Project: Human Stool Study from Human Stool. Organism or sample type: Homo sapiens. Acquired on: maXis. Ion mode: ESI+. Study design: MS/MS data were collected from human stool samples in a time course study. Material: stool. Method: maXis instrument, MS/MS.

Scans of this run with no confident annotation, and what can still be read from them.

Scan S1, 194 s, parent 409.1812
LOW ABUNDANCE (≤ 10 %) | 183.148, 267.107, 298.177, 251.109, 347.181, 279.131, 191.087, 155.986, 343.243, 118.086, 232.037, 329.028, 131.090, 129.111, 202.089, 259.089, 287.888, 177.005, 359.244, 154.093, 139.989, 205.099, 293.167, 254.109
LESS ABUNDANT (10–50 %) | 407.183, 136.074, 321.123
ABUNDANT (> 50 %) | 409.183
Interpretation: Low-mass fragments fit 118.086 C5H12NO2+.

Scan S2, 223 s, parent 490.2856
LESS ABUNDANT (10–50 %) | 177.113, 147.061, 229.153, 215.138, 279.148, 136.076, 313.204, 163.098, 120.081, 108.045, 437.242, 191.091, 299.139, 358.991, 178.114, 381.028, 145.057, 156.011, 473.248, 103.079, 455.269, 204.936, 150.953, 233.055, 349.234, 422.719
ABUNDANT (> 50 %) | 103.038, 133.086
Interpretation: Best ion formula, uncertain: C20H44NO12+. Another ion of the same compound would help confirm this.
Annotated peaks: 437.242 C20H37O10+ loss of 2 H2O + NH3; 313.204 C17H29O5+; 191.091 C8H15O5+; 177.113 C8H17O4+; 163.098 C7H15O4+; 133.086 C6H13O3+; 103.038 C4H7O3+

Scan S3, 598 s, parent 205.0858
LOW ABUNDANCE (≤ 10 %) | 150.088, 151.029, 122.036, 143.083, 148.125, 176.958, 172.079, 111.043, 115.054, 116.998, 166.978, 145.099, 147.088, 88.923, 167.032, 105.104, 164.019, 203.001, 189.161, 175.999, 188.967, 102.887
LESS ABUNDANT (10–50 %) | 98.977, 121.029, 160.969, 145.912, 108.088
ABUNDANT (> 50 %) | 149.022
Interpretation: Best ion formula, uncertain: C12H13O3+.
Annotated peaks: 149.022 C8H5O3+ loss of C4H8; 121.029 C7H5O2+ loss of C5H8O; 115.054 C9H7+ loss of C3H6O3; 111.043 C6H7O2+ loss of C6H6O

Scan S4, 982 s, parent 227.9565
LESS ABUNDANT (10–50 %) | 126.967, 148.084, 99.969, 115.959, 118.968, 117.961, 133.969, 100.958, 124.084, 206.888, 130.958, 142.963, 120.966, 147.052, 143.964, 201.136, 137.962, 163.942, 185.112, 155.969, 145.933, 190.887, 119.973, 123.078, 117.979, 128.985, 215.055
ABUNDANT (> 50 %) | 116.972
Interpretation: Neutral losses: CH2O2 + H2O to 163.942.
